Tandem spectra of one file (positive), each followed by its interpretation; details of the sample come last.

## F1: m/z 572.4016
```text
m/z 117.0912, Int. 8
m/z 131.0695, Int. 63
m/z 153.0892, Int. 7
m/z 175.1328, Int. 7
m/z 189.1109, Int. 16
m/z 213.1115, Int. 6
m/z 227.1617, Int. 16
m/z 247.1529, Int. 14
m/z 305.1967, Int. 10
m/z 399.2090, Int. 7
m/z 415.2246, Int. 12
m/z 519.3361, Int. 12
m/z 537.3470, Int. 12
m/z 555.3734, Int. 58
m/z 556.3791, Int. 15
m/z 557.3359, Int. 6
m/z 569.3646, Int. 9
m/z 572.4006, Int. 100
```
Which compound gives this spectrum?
Likely formula C27H54O11 ([M+NH4]+, ion C27H58NO11+). A better scan would help confirm this. Estimated probability 0.83. Eluted at 296 s.
Peaks:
572.4006 = precursor
555.3734 = C27H55O11+
305.1967 = C18H27NO3+•
247.1529 = C12H23O5+
227.1617 = C13H23O3+
213.1115 = C11H17O4+
189.1109 = C9H17O4+
175.1328 = C9H19O3+
153.0892 = C9H13O2+
131.0695 = C6H11O3+
117.0912 = C6H13O2+

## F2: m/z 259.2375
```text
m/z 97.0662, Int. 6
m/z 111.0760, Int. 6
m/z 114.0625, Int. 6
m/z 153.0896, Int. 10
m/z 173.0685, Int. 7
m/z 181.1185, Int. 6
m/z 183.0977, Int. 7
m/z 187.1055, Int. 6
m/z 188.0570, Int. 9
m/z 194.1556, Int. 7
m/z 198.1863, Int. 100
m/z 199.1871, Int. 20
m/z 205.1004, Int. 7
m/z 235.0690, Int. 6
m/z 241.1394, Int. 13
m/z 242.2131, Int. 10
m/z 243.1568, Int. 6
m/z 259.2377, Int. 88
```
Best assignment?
Ion formula probably C14H31N2O2+. Eluted at 243 s.

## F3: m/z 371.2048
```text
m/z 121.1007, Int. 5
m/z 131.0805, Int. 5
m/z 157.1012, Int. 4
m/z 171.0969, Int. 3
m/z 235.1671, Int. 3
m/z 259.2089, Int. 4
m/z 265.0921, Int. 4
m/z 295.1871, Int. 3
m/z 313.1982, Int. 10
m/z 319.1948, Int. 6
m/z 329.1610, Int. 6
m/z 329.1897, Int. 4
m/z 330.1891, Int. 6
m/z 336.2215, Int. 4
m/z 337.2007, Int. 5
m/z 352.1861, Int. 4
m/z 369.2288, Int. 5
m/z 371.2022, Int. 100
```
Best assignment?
Ion formula probably C17H32NaO7+. This ion alone may not settle the call. Eluted at 273 s.

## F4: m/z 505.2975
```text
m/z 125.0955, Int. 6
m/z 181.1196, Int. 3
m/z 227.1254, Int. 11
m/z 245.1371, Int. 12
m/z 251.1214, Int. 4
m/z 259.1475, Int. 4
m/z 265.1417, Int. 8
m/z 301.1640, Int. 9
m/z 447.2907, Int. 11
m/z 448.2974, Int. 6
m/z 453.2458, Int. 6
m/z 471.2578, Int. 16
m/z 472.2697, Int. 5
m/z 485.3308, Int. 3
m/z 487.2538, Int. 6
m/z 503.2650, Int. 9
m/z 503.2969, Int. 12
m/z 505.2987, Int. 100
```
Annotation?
Likely formula C23H46O10 ([M+Na]+, ion C23H46NaO10+). This ion alone may not settle the call. Estimated probability 0.86. Eluted at 264 s.
Peaks:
265.1417 = C15H21O4+
259.1475 = C20H19+
245.1371 = C12H21O5+
181.1196 = C9H18NaO2+
125.0955 = C8H13O+

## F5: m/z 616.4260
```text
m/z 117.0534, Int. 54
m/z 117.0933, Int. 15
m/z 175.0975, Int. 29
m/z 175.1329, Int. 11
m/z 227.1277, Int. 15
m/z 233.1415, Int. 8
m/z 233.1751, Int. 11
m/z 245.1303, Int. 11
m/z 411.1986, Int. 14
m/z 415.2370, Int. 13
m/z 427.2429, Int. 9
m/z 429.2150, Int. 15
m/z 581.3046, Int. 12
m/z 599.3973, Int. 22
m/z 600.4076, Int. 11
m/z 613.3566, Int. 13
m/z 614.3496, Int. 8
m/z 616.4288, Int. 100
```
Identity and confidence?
Losses from the precursor: NH3 to 599.3973. Small ions: 117.0534 C5H9O3+. Eluted at 300 s.

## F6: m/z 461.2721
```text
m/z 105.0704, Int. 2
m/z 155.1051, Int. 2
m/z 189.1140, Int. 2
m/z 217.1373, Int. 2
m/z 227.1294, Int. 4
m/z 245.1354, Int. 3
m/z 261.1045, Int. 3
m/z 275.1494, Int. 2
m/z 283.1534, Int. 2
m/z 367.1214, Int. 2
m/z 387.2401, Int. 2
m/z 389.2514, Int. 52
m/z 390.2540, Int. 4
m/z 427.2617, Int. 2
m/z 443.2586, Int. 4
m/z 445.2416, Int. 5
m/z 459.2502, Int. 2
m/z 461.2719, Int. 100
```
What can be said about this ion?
Ion formula probably C21H42NaO9+. This ion alone may not settle the call. Estimated probability 0.72. Eluted at 257 s.
Peaks:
461.2719 = precursor
445.2416 = C20H38NaO9+
443.2586 = C21H40NaO8+

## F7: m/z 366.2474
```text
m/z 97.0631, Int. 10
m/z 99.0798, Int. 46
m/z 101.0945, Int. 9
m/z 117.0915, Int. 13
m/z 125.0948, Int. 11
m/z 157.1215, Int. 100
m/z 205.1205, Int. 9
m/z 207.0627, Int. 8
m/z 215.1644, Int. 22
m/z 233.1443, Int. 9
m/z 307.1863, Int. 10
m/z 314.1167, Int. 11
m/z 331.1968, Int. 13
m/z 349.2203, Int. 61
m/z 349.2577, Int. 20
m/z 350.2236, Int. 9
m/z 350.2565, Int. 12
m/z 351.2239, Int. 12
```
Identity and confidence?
Likely formula C17H32O7 ([M+NH4]+, ion C17H36NO7+). A better scan would help confirm this. Estimated probability 0.88. Eluted at 270 s.
Peaks:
349.2203 = C17H33O7+
215.1644 = C12H23O3+
157.1215 = C9H17O2+
125.0948 = C8H13O+
117.0915 = C6H13O2+
101.0945 = C6H13O+
99.0798 = C6H11O+
97.0631 = C6H9O+

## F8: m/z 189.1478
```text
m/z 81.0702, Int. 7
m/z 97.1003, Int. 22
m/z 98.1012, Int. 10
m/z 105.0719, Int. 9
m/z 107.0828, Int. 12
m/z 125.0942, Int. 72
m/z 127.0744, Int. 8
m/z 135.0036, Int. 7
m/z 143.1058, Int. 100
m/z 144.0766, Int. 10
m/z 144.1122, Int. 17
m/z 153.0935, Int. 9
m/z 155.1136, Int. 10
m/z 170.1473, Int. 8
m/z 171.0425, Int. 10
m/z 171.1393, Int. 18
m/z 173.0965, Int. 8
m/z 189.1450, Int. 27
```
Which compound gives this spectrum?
Likely formula C10H20O3 ([M+H]+, ion C10H21O3+). A better scan would help confirm this. Estimated probability 0.87. Eluted at 247 s.
Candidates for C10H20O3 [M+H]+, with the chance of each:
r-ethyl-3-hydroxyoctanoate, CCCCCC(O)CC(=O)OCC: 20%
ethyl 8-hydroxyoctanoate, CCOC(=O)CCCCCCCO: 7%
ethyl 5-hydroxyoctanoate, CCCC(O)CCCC(=O)OCC: 3%
other: 70%
Peaks:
143.1058 = C8H15O2+
127.0744 = C7H11O2+
125.0942 = C8H13O+
97.1003 = C7H13+
81.0702 = C6H9+

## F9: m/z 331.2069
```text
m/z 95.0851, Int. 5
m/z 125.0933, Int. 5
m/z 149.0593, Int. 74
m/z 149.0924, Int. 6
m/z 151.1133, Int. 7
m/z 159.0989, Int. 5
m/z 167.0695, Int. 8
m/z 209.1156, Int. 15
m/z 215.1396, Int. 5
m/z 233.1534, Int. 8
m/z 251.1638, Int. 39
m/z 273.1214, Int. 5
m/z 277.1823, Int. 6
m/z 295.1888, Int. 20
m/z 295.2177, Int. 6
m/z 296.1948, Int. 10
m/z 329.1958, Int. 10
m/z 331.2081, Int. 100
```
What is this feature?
Small ions: 95.0851 C7H11+. Eluted at 246 s.

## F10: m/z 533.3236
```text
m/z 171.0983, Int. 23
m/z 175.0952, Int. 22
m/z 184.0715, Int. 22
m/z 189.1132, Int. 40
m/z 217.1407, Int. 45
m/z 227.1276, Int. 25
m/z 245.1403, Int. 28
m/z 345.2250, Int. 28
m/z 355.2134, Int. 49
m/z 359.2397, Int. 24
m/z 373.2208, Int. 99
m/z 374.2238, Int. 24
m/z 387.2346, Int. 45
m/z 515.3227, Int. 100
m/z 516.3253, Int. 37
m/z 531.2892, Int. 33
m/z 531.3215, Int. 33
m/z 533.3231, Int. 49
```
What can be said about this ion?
No confident match or formula. Eluted at 305 s.

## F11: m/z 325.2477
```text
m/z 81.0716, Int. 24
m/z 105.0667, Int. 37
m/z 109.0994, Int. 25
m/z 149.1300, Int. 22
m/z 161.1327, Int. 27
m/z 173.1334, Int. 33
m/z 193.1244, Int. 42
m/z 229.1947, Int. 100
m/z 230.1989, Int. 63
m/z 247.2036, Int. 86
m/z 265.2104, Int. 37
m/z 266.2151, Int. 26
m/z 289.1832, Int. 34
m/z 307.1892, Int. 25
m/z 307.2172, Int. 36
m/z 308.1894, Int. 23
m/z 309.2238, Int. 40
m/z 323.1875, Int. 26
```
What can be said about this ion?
Ranked ion formulas (unconfirmed): C18H33N2O3+ (35% of fragment height). Small ions: 161.1327 C12H17+. Eluted at 311 s.

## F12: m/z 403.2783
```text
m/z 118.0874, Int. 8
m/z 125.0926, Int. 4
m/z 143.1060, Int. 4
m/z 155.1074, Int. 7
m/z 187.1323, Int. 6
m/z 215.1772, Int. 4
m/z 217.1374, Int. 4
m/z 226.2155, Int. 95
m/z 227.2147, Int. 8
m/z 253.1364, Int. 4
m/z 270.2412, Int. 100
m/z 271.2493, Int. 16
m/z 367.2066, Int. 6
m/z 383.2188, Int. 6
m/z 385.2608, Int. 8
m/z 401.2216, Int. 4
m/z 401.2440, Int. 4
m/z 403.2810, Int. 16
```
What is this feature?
Ion formula probably C20H39N2O6+. Estimated probability 0.67. Eluted at 283 s.
Candidates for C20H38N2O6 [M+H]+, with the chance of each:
CCCCCCCCCCCC(=O)N(CCO)CCN(CC(=O)O)CC(=O)O: 28%
CCCCCCCCCCCC(=O)NCCN(CCOCC(=O)O)CC(=O)O: 10%
other: 62%
Peaks:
403.2810 = precursor
270.2412 = C16H32NO2+
226.2155 = C14H28NO+
187.1323 = C10H19O3+
143.1060 = C8H15O2+

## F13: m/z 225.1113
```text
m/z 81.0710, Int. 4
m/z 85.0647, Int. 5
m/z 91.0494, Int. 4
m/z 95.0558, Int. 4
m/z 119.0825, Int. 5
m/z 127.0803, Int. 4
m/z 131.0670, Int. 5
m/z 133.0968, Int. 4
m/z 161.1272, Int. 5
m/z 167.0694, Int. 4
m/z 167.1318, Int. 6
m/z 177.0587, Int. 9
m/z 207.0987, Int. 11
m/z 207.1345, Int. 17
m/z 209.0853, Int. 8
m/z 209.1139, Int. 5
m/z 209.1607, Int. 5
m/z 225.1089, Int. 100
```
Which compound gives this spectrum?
Ion formula probably C12H17O4+. Eluted at 239 s.

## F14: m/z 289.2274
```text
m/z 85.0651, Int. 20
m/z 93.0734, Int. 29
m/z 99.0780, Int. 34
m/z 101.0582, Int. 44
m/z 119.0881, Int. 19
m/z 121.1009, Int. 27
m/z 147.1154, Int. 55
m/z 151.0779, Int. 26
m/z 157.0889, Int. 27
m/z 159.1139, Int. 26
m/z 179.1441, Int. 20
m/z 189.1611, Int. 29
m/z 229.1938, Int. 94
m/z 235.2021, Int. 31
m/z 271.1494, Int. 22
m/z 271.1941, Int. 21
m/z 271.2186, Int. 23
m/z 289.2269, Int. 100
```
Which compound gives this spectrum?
Likely formula C18H28N2O ([M+H]+, ion C18H29N2O+). Eluted at 274 s.

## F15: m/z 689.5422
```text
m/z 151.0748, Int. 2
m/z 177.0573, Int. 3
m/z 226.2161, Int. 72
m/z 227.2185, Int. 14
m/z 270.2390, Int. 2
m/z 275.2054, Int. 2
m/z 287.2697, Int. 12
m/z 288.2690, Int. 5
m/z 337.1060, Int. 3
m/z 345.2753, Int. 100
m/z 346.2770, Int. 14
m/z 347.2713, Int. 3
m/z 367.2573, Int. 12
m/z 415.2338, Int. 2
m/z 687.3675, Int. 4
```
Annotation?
Ion formula probably C36H73N4O8+. Likely class: Carboxylic acids and derivatives. Estimated probability 0.86. Eluted at 286 s.
Peaks:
367.2573 = C20H35N2O4+
288.2690 = C20H34N+
226.2161 = C14H28NO+

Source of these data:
Source given for the study: Homo sapiens
Mass spectrometer: maXis
Preparation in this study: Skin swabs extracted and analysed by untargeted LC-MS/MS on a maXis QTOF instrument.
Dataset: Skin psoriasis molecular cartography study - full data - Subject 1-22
